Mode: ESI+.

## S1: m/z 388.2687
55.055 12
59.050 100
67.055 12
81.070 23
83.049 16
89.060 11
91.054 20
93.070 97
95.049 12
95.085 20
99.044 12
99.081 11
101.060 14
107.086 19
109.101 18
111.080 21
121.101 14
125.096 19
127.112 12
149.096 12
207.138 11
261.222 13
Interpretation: Ion C20H38NO6+, likely [M+NH4]+ of C20H34O6; structure open. tR 3.9 min.
Peak assignments: 55.055 = C4H7+; 59.050 = C3H7O+; 67.055 = C5H7+; 81.070 = C6H9+; 83.049 = C5H7O+; 89.060 = C4H9O2+; 91.054 = C7H7+; 93.070 = C7H9+; 95.049 = C6H7O+; 95.085 = C7H11+; 99.044 = C5H7O2+; 99.081 = C6H11O+; 101.060 = C5H9O2+; 107.086 = C8H11+; 109.101 = C8H13+; 111.080 = C7H11O+; 121.101 = C9H13+; 127.112 = C8H15O+; 149.096 = C10H13O+; 207.138 = C13H19O2+; 261.222 = C18H29O+

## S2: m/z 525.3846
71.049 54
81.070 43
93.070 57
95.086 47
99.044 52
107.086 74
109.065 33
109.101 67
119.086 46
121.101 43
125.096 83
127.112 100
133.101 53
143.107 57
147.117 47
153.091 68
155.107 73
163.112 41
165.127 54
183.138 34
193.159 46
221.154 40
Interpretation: Fragments with one fitting formula: 163.112 C11H15O+, 155.107 C9H15O2+, 147.117 C11H15+, 143.107 C8H15O2+, 133.101 C10H13+, 127.112 C8H15O+, 121.101 C9H13+, 119.086 C9H11+, 109.101 C8H13+, 109.065 C7H9O+, 107.086 C8H11+, 95.086 C7H11+, 93.070 C7H9+, 81.070 C6H9+, 71.049 C4H7O+. tR 3.9 min.

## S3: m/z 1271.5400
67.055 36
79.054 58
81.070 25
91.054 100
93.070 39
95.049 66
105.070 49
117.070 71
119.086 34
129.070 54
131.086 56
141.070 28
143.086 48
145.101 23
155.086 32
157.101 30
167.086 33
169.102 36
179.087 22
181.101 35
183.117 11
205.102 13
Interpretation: Fragments with one fitting formula: 169.102 C13H13+, 157.101 C12H13+, 155.086 C12H11+, 145.101 C11H13+, 143.086 C11H11+, 141.070 C11H9+, 131.086 C10H11+, 129.070 C10H9+, 119.086 C9H11+, 117.070 C9H9+, 105.070 C8H9+, 95.049 C6H7O+, 93.070 C7H9+, 91.054 C7H7+, 81.070 C6H9+, 79.054 C6H7+, 67.055 C5H7+. Often a marker: 91.054 (benzyl or tropylium); isomers are possible. tR 3.9 min.

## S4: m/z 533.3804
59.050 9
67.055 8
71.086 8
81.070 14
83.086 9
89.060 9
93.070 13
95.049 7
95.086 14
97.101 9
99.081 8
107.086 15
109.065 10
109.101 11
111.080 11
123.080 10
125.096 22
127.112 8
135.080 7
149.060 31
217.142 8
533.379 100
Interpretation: Ion formula probably C30H54NaO6+. This ion alone may not settle the call. tR 4.0 min.
Peak assignments: 59.050 = C3H7O+; 67.055 = C5H7+; 71.086 = C5H11+; 81.070 = C6H9+; 83.086 = C6H11+; 93.070 = C7H9+; 95.049 = C6H7O+; 95.086 = C7H11+; 97.101 = C7H13+; 99.081 = C6H11O+; 107.086 = C8H11+; 109.065 = C7H9O+; 109.101 = C8H13+; 111.080 = C7H11O+; 127.112 = C8H15O+; 149.060 = C9H9O2+; 533.379 = precursor

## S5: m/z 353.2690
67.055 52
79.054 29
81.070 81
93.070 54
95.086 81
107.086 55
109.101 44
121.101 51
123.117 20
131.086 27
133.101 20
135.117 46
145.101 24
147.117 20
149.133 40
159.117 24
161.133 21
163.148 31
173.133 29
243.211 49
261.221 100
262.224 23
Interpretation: Tentatively the lipid MG 18:3 (C21H36O4, [M+H]+). tR 3.8 min.
Peak assignments: 67.055 = C5H7+; 79.054 = C6H7+; 81.070 = C6H9+; 93.070 = C7H9+; 95.086 = C7H11+; 107.086 = C8H11+; 109.101 = C8H13+; 121.101 = C9H13+; 123.117 = C9H15+; 131.086 = C10H11+; 133.101 = C10H13+; 135.117 = C10H15+; 145.101 = C11H13+; 147.117 = C11H15+; 149.133 = C11H17+; 159.117 = C12H15+; 161.133 = C12H17+; 163.148 = C12H19+; 173.133 = C13H17+; 243.211 = C18H27+; 261.221 = C18H29O+ (loss of C3H8O3)

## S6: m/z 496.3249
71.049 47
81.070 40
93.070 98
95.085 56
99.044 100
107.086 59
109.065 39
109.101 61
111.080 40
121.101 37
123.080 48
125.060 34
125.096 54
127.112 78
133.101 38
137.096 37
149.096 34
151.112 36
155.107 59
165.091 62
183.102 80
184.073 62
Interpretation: Fragments with one fitting formula: 155.107 C9H15O2+, 151.112 C10H15O+, 149.096 C10H13O+, 137.096 C9H13O+, 133.101 C10H13+, 127.112 C8H15O+, 125.060 C7H9O2+, 121.101 C9H13+, 109.101 C8H13+, 109.065 C7H9O+, 107.086 C8H11+, 95.085 C7H11+, 93.070 C7H9+, 81.070 C6H9+, 71.049 C4H7O+. Formula candidates: C27H46NO7+, score 0.26. tR 4.0 min.

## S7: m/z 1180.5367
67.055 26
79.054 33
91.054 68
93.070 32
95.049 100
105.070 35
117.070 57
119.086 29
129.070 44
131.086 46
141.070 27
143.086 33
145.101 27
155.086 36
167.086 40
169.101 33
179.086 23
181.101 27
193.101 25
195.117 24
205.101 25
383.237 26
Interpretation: Fragments with one fitting formula: 169.101 C13H13+, 155.086 C12H11+, 145.101 C11H13+, 143.086 C11H11+, 141.070 C11H9+, 131.086 C10H11+, 129.070 C10H9+, 119.086 C9H11+, 117.070 C9H9+, 105.070 C8H9+, 93.070 C7H9+, 91.054 C7H7+, 79.054 C6H7+, 67.055 C5H7+. Often a marker: 91.054 (benzyl or tropylium); isomers are possible. tR 3.9 min.

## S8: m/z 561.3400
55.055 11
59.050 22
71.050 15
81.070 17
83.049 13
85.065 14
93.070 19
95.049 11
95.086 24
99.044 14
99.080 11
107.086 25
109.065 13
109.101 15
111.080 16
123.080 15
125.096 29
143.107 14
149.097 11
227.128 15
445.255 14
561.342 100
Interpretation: Ion C30H50NaO8+, likely [M+Na]+ of C30H50O8; structure open. This scan alone may not settle the call. tR 3.9 min.
Peak assignments: 55.055 = C4H7+; 59.050 = C3H7O+; 71.050 = C4H7O+; 81.070 = C6H9+; 83.049 = C5H7O+; 85.065 = C5H9O+; 93.070 = C7H9+; 95.049 = C6H7O+; 95.086 = C7H11+; 99.044 = C5H7O2+; 99.080 = C6H11O+; 107.086 = C8H11+; 109.065 = C7H9O+; 109.101 = C8H13+; 111.080 = C7H11O+; 143.107 = C8H15O2+; 149.097 = C10H13O+; 227.128 = C12H19O4+; 445.255 = C24H38NaO6+; 561.342 = precursor

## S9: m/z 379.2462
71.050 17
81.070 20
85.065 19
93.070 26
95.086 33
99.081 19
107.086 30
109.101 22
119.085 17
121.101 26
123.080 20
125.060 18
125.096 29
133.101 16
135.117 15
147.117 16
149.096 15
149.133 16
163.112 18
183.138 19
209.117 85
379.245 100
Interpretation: Formula candidates: C22H35O5+, score 0.85. Assuming C22H35O5+: main product ions: 209.117 C12H17O3+, 183.138 C11H19O2+, 163.112 C11H15O+, 149.133 C11H17+, 149.096 C10H13O+, 147.117 C11H15+, 135.117 C10H15+, 133.101 C10H13+, 125.060 C7H9O2+, 121.101 C9H13+, 119.085 C9H11+, 109.101 C8H13+, 107.086 C8H11+, 99.081 C6H11O+, 95.086 C7H11+, 93.070 C7H9+, 85.065 C5H9O+, 81.070 C6H9+, 71.050 C4H7O+. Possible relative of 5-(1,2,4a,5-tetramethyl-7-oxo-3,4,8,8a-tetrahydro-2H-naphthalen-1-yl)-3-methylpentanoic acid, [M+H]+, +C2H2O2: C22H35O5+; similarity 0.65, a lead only. tR 3.9 min.

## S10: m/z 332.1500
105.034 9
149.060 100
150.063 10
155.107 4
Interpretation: Tentatively Diethylene glycol dibenzoate, O=C(OCCOCCOC(=O)c1ccccc1)c1ccccc1 (C18H18O5, [M+NH4]+). Class: Benzene and substituted derivatives. tR 4.0 min.
Peak assignments: 105.034 = C7H5O+; 149.060 = C9H9O2+
Candidates for C18H18O5 [M+NH4]+, with the chance of each: Diethylene glycol dibenzoate, O=C(OCCOCCOC(=O)c1ccccc1)c1ccccc1, p=0.70; not listed, p=0.30

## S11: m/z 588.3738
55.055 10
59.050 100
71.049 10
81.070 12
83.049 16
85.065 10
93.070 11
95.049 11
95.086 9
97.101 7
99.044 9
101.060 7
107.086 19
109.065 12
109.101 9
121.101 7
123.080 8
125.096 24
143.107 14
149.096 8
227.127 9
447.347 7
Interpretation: Ion C30H54NO10+, likely [M+NH4]+ of C30H50O10; structure open. tR 3.9 min.
Peak assignments: 55.055 = C4H7+; 59.050 = C3H7O+; 71.049 = C4H7O+; 81.070 = C6H9+; 83.049 = C5H7O+; 85.065 = C5H9O+; 93.070 = C7H9+; 95.049 = C6H7O+; 95.086 = C7H11+; 97.101 = C7H13+; 99.044 = C5H7O2+; 101.060 = C5H9O2+; 107.086 = C8H11+; 109.065 = C7H9O+; 109.101 = C8H13+; 121.101 = C9H13+; 143.107 = C8H15O2+; 149.096 = C10H13O+; 227.127 = C12H19O4+; 447.347 = C28H47O4+

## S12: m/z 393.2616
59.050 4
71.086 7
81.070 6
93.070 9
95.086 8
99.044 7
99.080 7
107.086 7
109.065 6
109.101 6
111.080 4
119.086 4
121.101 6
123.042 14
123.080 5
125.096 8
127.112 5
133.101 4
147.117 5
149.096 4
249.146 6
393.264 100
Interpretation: Fragments with one fitting formula: 149.096 C10H13O+, 147.117 C11H15+, 133.101 C10H13+, 127.112 C8H15O+, 121.101 C9H13+, 119.086 C9H11+, 111.080 C7H11O+, 109.101 C8H13+, 109.065 C7H9O+, 107.086 C8H11+, 99.080 C6H11O+, 99.044 C5H7O2+, 95.086 C7H11+, 93.070 C7H9+, 81.070 C6H9+, 71.086 C5H11+, 59.050 C3H7O+. Formula candidates: C21H38NaO5+, score 0.17. tR 3.8 min.

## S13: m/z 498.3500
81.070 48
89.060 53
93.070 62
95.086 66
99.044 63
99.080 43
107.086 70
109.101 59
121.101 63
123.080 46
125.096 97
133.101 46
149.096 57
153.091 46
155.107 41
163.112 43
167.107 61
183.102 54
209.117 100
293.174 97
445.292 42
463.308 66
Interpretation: Fragments with one fitting formula: 155.107 C9H15O2+, 149.096 C10H13O+, 133.101 C10H13+, 121.101 C9H13+, 109.101 C8H13+, 107.086 C8H11+, 99.080 C6H11O+, 95.086 C7H11+, 93.070 C7H9+, 89.060 C4H9O2+, 81.070 C6H9+. Often a marker: 89.060 (polyethylene glycol unit); isomers are possible. tR 3.8 min.

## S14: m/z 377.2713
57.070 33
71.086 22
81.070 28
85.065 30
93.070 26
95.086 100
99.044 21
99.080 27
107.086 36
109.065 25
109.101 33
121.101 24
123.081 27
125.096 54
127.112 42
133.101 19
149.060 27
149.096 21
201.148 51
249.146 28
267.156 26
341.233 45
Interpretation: Ion formula probably C23H37O4+. tR 4.0 min.
Peak assignments: 57.070 = C4H9+; 71.086 = C5H11+; 81.070 = C6H9+; 85.065 = C5H9O+; 93.070 = C7H9+; 95.086 = C7H11+; 99.044 = C5H7O2+; 99.080 = C6H11O+; 107.086 = C8H11+; 109.065 = C7H9O+; 109.101 = C8H13+; 121.101 = C9H13+; 127.112 = C8H15O+; 133.101 = C10H13+; 149.060 = C9H9O2+; 149.096 = C10H13O+; 201.148 = C11H21O3+

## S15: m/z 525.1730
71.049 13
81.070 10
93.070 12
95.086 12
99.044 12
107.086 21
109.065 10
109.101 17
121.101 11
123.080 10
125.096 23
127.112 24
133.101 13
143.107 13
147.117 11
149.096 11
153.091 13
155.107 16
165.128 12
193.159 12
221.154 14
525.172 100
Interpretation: Ion formula probably C26H30NaO10+. This ion alone may not settle the call. tR 3.9 min.
Peak assignments: 71.049 = C4H7O+; 81.070 = C6H9+; 93.070 = C7H9+; 95.086 = C7H11+; 99.044 = C5H7O2+; 107.086 = C8H11+; 109.065 = C7H9O+; 109.101 = C8H13+; 121.101 = C9H13+; 127.112 = C8H15O+; 133.101 = C10H13+; 143.107 = C8H15O2+; 147.117 = C11H15+; 149.096 = C10H13O+; 153.091 = C9H13O2+; 155.107 = C9H15O2+; 165.128 = C11H17O+; 193.159 = C13H21O+; 221.154 = C14H21O2+; 525.172 = precursor

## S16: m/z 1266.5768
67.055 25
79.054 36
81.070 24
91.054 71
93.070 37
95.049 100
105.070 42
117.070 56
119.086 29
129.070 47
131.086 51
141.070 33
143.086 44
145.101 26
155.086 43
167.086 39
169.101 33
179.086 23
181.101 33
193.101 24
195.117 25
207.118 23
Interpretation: Fragments with one fitting formula: 169.101 C13H13+, 155.086 C12H11+, 145.101 C11H13+, 143.086 C11H11+, 141.070 C11H9+, 131.086 C10H11+, 129.070 C10H9+, 119.086 C9H11+, 117.070 C9H9+, 105.070 C8H9+, 95.049 C6H7O+, 93.070 C7H9+, 91.054 C7H7+, 81.070 C6H9+, 79.054 C6H7+, 67.055 C5H7+. Often a marker: 91.054 (benzyl or tropylium); isomers are possible. tR 3.9 min.

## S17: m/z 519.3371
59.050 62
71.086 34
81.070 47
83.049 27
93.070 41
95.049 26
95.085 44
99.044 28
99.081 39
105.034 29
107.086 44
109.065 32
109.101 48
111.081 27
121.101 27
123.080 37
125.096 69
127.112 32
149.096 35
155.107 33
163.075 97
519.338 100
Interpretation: Fragments with one fitting formula: 155.107 C9H15O2+, 149.096 C10H13O+, 127.112 C8H15O+, 121.101 C9H13+, 111.081 C7H11O+, 109.101 C8H13+, 109.065 C7H9O+, 107.086 C8H11+, 99.081 C6H11O+, 95.085 C7H11+, 93.070 C7H9+, 83.049 C5H7O+, 81.070 C6H9+, 71.086 C5H11+, 59.050 C3H7O+. tR 4.0 min.

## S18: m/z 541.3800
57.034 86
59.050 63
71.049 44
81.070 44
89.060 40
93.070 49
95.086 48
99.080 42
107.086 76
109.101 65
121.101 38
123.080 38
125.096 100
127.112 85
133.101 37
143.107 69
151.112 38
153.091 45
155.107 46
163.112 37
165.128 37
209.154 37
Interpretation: Fragments with one fitting formula: 165.128 C11H17O+, 155.107 C9H15O2+, 143.107 C8H15O2+, 133.101 C10H13+, 127.112 C8H15O+, 121.101 C9H13+, 109.101 C8H13+, 107.086 C8H11+, 99.080 C6H11O+, 95.086 C7H11+, 93.070 C7H9+, 89.060 C4H9O2+, 81.070 C6H9+, 71.049 C4H7O+, 59.050 C3H7O+, 57.034 C3H5O+. Often a marker: 89.060 (polyethylene glycol unit); isomers are possible. tR 4.0 min.

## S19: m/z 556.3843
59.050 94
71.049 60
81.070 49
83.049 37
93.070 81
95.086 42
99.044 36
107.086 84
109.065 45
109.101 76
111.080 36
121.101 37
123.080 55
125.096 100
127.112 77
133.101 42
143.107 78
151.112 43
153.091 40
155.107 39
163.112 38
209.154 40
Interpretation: Ion formula probably C30H54NO8+. This ion alone may not settle the call. tR 3.9 min.
Peak assignments: 59.050 = C3H7O+; 71.049 = C4H7O+; 81.070 = C6H9+; 83.049 = C5H7O+; 93.070 = C7H9+; 95.086 = C7H11+; 99.044 = C5H7O2+; 107.086 = C8H11+; 109.065 = C7H9O+; 109.101 = C8H13+; 111.080 = C7H11O+; 121.101 = C9H13+; 127.112 = C8H15O+; 133.101 = C10H13+; 143.107 = C8H15O2+; 151.112 = C10H15O+; 153.091 = C9H13O2+; 155.107 = C9H15O2+; 163.112 = C11H15O+; 209.154 = C13H21O2+

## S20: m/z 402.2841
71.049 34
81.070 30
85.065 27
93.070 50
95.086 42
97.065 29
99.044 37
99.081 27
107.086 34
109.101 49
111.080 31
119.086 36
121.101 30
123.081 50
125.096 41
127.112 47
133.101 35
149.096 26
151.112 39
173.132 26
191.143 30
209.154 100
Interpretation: Ion C21H40NO6+, likely [M+NH4]+ of C21H36O6; structure open. tR 3.8 min.
Peak assignments: 71.049 = C4H7O+; 81.070 = C6H9+; 85.065 = C5H9O+; 93.070 = C7H9+; 95.086 = C7H11+; 97.065 = C6H9O+; 99.044 = C5H7O2+; 99.081 = C6H11O+; 107.086 = C8H11+; 109.101 = C8H13+; 111.080 = C7H11O+; 119.086 = C9H11+; 121.101 = C9H13+; 127.112 = C8H15O+; 133.101 = C10H13+; 149.096 = C10H13O+; 151.112 = C10H15O+; 173.132 = C13H17+; 191.143 = C13H19O+; 209.154 = C13H21O2+
Candidates for C21H36O6 [M+NH4]+, with the chance of each: CCC1OC(=O)C(C)C(=O)C(C)C(O)C(C)CC(C)C(=O)C(C)C(O)C1C, p=0.14; CCCC1OC(=O)C(C)C(O)C(C)C(=O)C(C)CCC(=O)C(C)C(O)C1C, p=0.09; not listed, p=0.77

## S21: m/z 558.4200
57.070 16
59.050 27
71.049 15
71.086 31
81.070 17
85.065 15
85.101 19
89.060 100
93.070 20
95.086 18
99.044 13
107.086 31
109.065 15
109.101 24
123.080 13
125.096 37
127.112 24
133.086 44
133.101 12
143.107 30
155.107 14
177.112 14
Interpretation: Ion formula probably C27H60NO10+. This scan alone may not settle the call. tR 3.9 min.
Peak assignments: 57.070 = C4H9+; 59.050 = C3H7O+; 71.049 = C4H7O+; 71.086 = C5H11+; 81.070 = C6H9+; 85.065 = C5H9O+; 85.101 = C6H13+; 89.060 = C4H9O2+; 93.070 = C7H9+; 95.086 = C7H11+; 99.044 = C5H7O2+; 107.086 = C8H11+; 109.065 = C7H9O+; 109.101 = C8H13+; 127.112 = C8H15O+; 133.086 = C6H13O3+; 133.101 = C10H13+; 143.107 = C8H15O2+; 155.107 = C9H15O2+; 177.112 = C8H17O4+

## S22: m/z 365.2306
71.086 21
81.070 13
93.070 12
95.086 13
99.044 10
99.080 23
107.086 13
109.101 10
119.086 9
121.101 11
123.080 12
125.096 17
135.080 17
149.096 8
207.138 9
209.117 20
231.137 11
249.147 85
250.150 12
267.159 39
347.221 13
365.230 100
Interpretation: Precursor loses H2O to 347.221. Fragments with one fitting formula: 121.101 C9H13+, 119.086 C9H11+, 109.101 C8H13+, 107.086 C8H11+, 99.080 C6H11O+, 99.044 C5H7O2+, 95.086 C7H11+, 93.070 C7H9+, 81.070 C6H9+, 71.086 C5H11+. tR 3.9 min.

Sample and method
Species: Homo sapiens
Instrument: Q Exactive
Method: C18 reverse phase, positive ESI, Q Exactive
Time: day 7
Material: oral cavity swab
Extract: ethanol-water (9:1)
Keywords: SEED, untargeted metabolomics, fecal
Repository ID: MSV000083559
